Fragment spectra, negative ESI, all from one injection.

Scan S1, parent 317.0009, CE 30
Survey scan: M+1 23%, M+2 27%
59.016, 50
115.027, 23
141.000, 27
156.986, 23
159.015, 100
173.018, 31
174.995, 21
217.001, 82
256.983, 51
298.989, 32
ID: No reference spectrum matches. Formula candidates: C11H4F3N2O6- 0.68. The first would be C11H5F3N2O6 as [M-H]-. Losses from the precursor: C2H4O2 to 256.983. Observed at 269 s.

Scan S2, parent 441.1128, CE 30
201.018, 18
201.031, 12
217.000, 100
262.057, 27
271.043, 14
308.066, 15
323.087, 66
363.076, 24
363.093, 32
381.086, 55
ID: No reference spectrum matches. Formula candidates: C18H21N2O11- 0.37. Observed at 271 s.

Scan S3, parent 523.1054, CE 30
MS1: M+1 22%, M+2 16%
381.083, 66 [C17H17O10-]
448.046, 48
463.083, 73 [C21H19O12- (loss of C2H4O2)]
463.105, 49
487.083, 100 [C23H19O12- (loss of 2 H2O)]
ID: Best ion formula, uncertain: C23H23O14-. Observed at 271 s.

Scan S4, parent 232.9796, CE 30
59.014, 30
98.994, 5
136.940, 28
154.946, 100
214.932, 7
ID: Likely inorganic or metal-containing ion. This scan alone may not settle the call. The spectrum may be mixed. Observed at 272 s.

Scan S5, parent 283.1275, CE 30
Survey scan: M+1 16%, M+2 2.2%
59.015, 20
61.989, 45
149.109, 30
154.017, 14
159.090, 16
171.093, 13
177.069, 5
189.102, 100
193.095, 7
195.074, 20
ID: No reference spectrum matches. Formula candidates: C13H19N2O5- 0.46. By mass alone: 59.015 C2H3O2-. Observed at 272 s.

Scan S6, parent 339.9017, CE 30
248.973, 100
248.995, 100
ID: Likely inorganic or metal-containing ion. This scan alone may not settle the call. The spectrum may be mixed. Observed at 274 s.

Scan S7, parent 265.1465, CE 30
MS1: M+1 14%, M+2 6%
59.013, 2
72.994, 8 [C2HO3-]
96.960, 90 [HO4S-]
228.921, 12
265.144, 100 [C12H25O4S- (precursor)]
ID: Ion C12H25O4S-, likely [M-H]- of C12H26O4S; structure open. Class: Organic sulfuric acids and derivatives. Observed at 276 s.
Chance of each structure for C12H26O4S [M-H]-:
Dodecyl sulfate, CCCCCCCCCCCCOS(=O)(=O)O, p=0.30
dodecan-4-yl hydrogen sulfate, CCCCCCCCC(CCC)OS(=O)(=O)O, p=0.05
dodecan-5-yl hydrogen sulfate, CCCCCCCC(CCCC)OS(=O)(=O)O, p=0.05
something else, p=0.60

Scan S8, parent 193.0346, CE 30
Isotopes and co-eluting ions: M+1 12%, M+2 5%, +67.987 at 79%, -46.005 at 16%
44.999, 2
72.992, 100 [C2HO3-]
ID: The ion is C6H9O7-. Observed at 279 s.

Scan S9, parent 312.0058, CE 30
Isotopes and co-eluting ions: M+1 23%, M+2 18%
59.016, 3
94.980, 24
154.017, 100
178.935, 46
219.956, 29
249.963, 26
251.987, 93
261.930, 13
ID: Likely inorganic or metal-containing ion. Observed at 280 s.

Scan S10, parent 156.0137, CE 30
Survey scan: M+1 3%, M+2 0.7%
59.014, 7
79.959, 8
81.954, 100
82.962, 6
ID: Best ion formula, uncertain: C3H8NO4S-. What was isolated is the M+2 isotope of that ion. Observed at 281 s.

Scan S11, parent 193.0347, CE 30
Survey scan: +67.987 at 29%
44.999, 3
72.993, 100 [C2HO3-]
ID: Ion C6H9O7-, likely [M-H]- of C6H10O7; structure open. Observed at 281 s.
Chance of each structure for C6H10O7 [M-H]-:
Glucuronic acid, O=C(O)C1OC(O)C(O)C(O)C1O, p=0.15
5-Keto-D-gluconate, O=C(O)C(O)C(O)C(O)C(=O)CO, p=0.11
something else, p=0.74

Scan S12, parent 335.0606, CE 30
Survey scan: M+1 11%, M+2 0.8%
41.004, 26 [C2HO-]
80.963, 30
99.009, 94 [C4H3O3-]
111.007, 21 [C5H3O3-]
112.988, 100 [C4HO4-]
115.003, 47 [C4H3O4-]
143.003, 40
154.016, 63
155.017, 59
175.016, 36
ID: Best ion formula, uncertain: C12H15O11-. This scan alone may not settle the call. Observed at 281 s.

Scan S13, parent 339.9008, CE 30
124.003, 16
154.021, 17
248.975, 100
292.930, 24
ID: Likely inorganic or metal-containing ion. This scan alone may not settle the call. The spectrum may be mixed. Observed at 282 s.

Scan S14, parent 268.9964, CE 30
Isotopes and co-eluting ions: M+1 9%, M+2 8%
73.030, 2
96.958, 2
99.008, 4 [C4H3O3-]
113.997, 3
129.019, 100 [C5H5O4-]
174.018, 14
189.039, 62 [C7H9O6- (loss of SO3)]
ID: Ion C7H9O9S-, likely [M-H]- of C7H10O9S; structure open. Observed at 283 s.
Chance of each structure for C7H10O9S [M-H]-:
COC1=C(OS(=O)(=O)O)C(=O)OC1C(O)CO (in silico), p=0.13
COC1=C(OS(=O)(=O)O)C(C(O)CO)OC1=O (in silico), p=0.08
something else, p=0.79

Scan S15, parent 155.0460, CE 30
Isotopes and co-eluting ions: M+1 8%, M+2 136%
59.014, 100 [C2H3O2- (loss of C4H4N2O)]
76.972, 5
79.953, 2
80.966, 4
ID: Best ion formula, uncertain: C6H7N2O3-. This ion alone may not settle the call. Observed at 284 s.

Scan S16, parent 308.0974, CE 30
128.036, 100 [C5H6NO3-]
152.939, 1
296.365, 2
308.094, 3
ID: Ion C11H18NO9-, likely [M-H]- of C11H19NO9; structure open. Observed at 284 s.
Chance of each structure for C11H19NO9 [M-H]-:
NC(CCC(=O)OC1OC(CO)C(O)C(O)C1O)C(=O)O, p=0.41
something else, p=0.59

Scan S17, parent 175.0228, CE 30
58.836, 3
59.015, 100 [C2H3O2-]
72.994, 12 [C2HO3-]
114.972, 11
ID: The ion is C6H7O6-. This scan alone may not settle the call. The spectrum may be mixed. Observed at 285 s.

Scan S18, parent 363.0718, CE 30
72.994, 84 [C2HO3-]
101.024, 15 [C4H5O3-]
115.016, 11
125.026, 5
157.031, 37
157.036, 12
243.016, 23 [C9H7O8-]
249.024, 8 [C8H9O9-]
289.069, 100 [C15H13O6- (loss of C2H2O3)]
ID: Best ion formula, uncertain: C17H15O9-. This scan alone may not settle the call. Observed at 285 s.

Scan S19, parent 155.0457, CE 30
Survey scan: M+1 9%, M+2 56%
59.014, 100 [C2H3O2- (loss of C4H4N2O)]
76.970, 5
79.959, 2
ID: The ion is C6H7N2O3-. This ion alone may not settle the call. Observed at 286 s.

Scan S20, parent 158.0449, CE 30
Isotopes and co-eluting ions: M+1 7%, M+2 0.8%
41.004, 14 [C2HO-]
43.019, 100 [C2H3O-]
58.031, 17 [C2H4NO-]
81.020, 20 [CH5O4- (loss of C5H3N)]
96.044, 22 [C5H6NO- (loss of CH2O3)]
ID: Ion C6H8NO4-, likely [M-H]- of C6H9NO4; structure open. Observed at 286 s.
Chance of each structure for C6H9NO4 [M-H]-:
3-hydroxy-6-oxopiperidine-2-carboxylic acid, O=C1CCC(O)C(C(=O)O)N1, p=0.28
2-(4-hydroxy-2-oxopyrrolidin-1-yl)acetic acid, O=C(O)CN1CC(O)CC1=O, p=0.05
1-formyl-3-hydroxypyrrolidine-2-carboxylic acid, O=CN1CCC(O)C1C(=O)O, p=0.05
something else, p=0.62

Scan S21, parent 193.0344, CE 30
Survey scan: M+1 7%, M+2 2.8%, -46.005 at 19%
44.999, 2
59.014, 1
72.993, 100 [C2HO3-]
75.013, 2
ID: Best ion formula, uncertain: C6H9O7-. Observed at 286 s.

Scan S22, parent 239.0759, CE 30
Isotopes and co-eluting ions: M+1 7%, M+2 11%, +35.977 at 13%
41.005, 2
59.014, 100 [C2H3O2-]
71.014, 14 [C3H3O2-]
85.031, 4 [C4H5O2-]
89.024, 9 [C3H5O3-]
95.014, 2
101.024, 2
113.030, 2
119.036, 4
160.955, 3
ID: The ion is C8H15O8-. This scan alone may not settle the call. Observed at 286 s.
Chance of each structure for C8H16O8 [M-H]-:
2-(2,2-dihydroxyethoxy)-6-(hydroxymethyl)oxane-3,4,5-triol, OCC1OC(OCC(O)O)C(O)C(O)C1O, p=0.10
glycero-galacto-Octulose, OCC(O)C1OC(O)(CO)C(O)C(O)C1O, p=0.06
2-(1,2-dihydroxyethoxy)-6-(hydroxymethyl)oxane-3,4,5-triol, OCC(O)OC1OC(CO)C(O)C(O)C1O, p=0.04
6-(1,2,3-trihydroxypropyl)oxane-2,3,4,5-tetrol, OCC(O)C(O)C1OC(O)C(O)C(O)C1O, p=0.04
something else, p=0.76

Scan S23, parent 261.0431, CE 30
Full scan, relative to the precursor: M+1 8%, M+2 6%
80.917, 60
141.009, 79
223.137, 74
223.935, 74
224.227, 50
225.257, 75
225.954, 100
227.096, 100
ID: Likely inorganic or metal-containing ion. This scan alone may not settle the call. Observed at 286 s.

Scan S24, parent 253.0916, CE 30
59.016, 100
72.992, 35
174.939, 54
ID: The ion is C9H17O8-. This scan alone may not settle the call. Some main peaks are unassigned, so the spectrum may be mixed. Observed at 288 s.

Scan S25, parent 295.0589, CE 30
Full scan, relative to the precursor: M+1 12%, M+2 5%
78.985, 1 [CH3O2S-]
80.966, 3 [HO3S-]
96.046, 1 [C5H6NO-]
136.992, 11 [C3H5O4S-]
154.016, 5 [C3H8NO4S-]
157.058, 2
158.046, 2 [C6H8NO4-]
197.092, 3 [C9H13N2O3- (loss of H2O4S)]
277.053, 1
295.060, 100 [C9H15N2O7S- (precursor)]
ID: Best ion formula, uncertain: C9H15N2O7S-. Observed at 288 s.

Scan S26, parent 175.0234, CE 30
45.000, 2
59.014, 100 [C2H3O2-]
72.995, 13 [C2HO3-]
87.015, 1
114.972, 3
130.952, 2
131.005, 1
138.937, 2
ID: The ion is C6H7O6-. This scan alone may not settle the call. The spectrum may be mixed. Observed at 288 s.

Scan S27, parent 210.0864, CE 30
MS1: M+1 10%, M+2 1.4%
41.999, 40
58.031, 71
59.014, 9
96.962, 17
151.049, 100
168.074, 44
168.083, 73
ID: Best ion formula, uncertain: C9H12N3O3-. This scan alone may not settle the call. Some main peaks are unassigned, so the spectrum may be mixed. Observed at 289 s.

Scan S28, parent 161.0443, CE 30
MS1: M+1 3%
59.016, 100 [C2H3O2-]
141.045, 77
ID: The ion is C6H9O5-. This scan alone may not settle the call. Observed at 291 s.
Chance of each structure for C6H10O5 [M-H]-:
1-Deoxy-erythro-hexo-2,3-diulose, CC(=O)C1(O)OCC(O)C1O, p=0.22
2-(hydroxymethyl)-3,4-dihydro-2H-pyran-3,4,6-triol, OCC1OC(O)=CC(O)C1O, p=0.07
2-deoxy-glucono-1,5-lactone, O=C1CC(O)C(O)C(CO)O1, p=0.07
something else, p=0.64

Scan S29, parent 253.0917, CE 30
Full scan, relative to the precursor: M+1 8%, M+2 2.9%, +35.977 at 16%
44.998, 11 [CHO2-]
59.014, 100 [C2H3O2-]
71.016, 27
72.994, 73 [C2HO3-]
89.022, 27
174.938, 54
ID: The ion is C9H17O8-. This scan alone may not settle the call. Observed at 291 s.
Chance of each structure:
2-(alpha-galactosyl)glycerol, OCC(CO)OC1OC(CO)C(O)C(O)C1O as [M-H]-, p=0.25
3-ethoxy-6-(hydroxymethyl)oxane-2,4,5-triol, CCOC1C(O)OC(CO)C(O)C1O as [M+HCOO]-, p=0.05
Methyl beta-galactoside, COC1OC(CO)C(O)C(O)C1O as [M+CH3COO]-, p=0.04
6-(ethoxymethyl)oxane-2,3,4,5-tetrol, CCOCC1OC(O)C(O)C(O)C1O as [M+HCOO]-, p=0.04
Quebrachitol, COC1C(O)C(O)C(O)C(O)C1O as [M+CH3COO]-, p=0.03
something else, p=0.59

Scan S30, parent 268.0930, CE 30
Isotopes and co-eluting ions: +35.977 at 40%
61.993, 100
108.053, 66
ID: Best ion formula, uncertain: C10H19ClNO5-. This ion alone may not settle the call. Observed at 291 s.

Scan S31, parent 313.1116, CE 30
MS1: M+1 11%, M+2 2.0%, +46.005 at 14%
59.016, 100
89.024, 66 [C3H5O3-]
91.041, 15 [C3H7O3-]
101.024, 35 [C4H5O3-]
113.022, 28
119.036, 42 [C4H7O4-]
143.033, 55 [C6H7O4-]
149.046, 13 [C5H9O5-]
161.050, 13
253.092, 98 [C9H17O8- (loss of C2H4O2)]
ID: The ion is C11H21O10-. Observed at 291 s.

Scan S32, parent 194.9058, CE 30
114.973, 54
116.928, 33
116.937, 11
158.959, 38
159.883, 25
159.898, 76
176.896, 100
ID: Likely inorganic or metal-containing ion. Observed at 295 s.

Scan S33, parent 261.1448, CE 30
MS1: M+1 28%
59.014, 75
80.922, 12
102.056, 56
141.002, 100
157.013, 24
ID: Best ion formula, uncertain: C11H21N2O5-. This ion alone may not settle the call. Some main peaks are unassigned, so the spectrum may be mixed. Observed at 295 s.

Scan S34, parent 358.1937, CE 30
41.998, 5 [CNO-]
59.014, 48 [C2H3O2-]
130.086, 67 [C6H12NO2-]
166.087, 45 [C9H12NO2-]
180.024, 9 [C3H6N3O6-]
243.171, 54 [C12H23N2O3-]
323.162, 100 [C16H23N2O5- (loss of H2O + NH3)]
ID: Ion C16H28N3O6-, likely [M-H]- of C16H29N3O6; structure open. Class: Polypeptides. This scan alone may not settle the call. The spectrum may be mixed. Observed at 295 s.
Chance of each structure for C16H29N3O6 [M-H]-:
Asp-Ile-Leu, CCC(C)C(NC(=O)C(N)CC(=O)O)C(=O)NC(CC(C)C)C(=O)O, p=0.04
Asp-Ile-Ile, CCC(C)C(NC(=O)C(NC(=O)C(N)CC(=O)O)C(C)CC)C(=O)O, p=0.04
Asp-Leu-Leu, CC(C)CC(NC(=O)C(CC(C)C)NC(=O)C(N)CC(=O)O)C(=O)O, p=0.03
Asp-Leu-Ile, CCC(C)C(NC(=O)C(CC(C)C)NC(=O)C(N)CC(=O)O)C(=O)O, p=0.03
something else, p=0.86

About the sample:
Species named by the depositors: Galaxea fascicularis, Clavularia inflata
MS platform: ABI Sciex 6600 TripleTOF
Time: 72 h
Method: HILIC, negative mode
Treatment: control (27 °C)
Material: whole coral holobiont
Sample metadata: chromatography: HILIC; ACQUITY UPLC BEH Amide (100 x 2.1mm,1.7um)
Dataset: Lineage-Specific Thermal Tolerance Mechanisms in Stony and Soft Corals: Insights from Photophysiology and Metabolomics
